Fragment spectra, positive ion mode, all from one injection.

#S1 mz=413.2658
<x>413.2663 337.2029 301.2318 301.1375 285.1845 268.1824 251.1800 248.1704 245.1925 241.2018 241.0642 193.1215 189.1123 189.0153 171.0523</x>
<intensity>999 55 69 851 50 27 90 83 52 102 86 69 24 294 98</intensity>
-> Best ion formula, uncertain: C24H38NaO4+. Retention 9.3 min.

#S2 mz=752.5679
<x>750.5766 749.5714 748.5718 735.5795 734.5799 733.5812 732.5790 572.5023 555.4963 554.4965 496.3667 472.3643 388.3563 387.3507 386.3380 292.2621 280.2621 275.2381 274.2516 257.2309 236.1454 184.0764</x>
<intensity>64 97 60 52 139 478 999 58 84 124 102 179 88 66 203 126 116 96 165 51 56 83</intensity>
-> Ion formula C43H78NO9+; adduct and structure open. This scan alone may not settle the call. Much of the strong signal is not assigned to this ion. Retention 9.2 min.

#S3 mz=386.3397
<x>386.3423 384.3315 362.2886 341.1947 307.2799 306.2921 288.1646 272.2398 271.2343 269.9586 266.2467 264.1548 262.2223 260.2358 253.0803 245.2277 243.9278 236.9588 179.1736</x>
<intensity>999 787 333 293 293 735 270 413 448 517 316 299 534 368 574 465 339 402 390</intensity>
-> Best ion formula, uncertain: C26H44NO+. This scan alone may not settle the call. Much of the strong signal is not assigned to this ion. Retention 9.2 min.

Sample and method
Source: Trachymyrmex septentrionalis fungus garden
Instrument: maXis
Sample: extract: dichloromethane/methanol; method: C18 reversed phase, ESI, maXis Q-TOF; material: fungus garden
Data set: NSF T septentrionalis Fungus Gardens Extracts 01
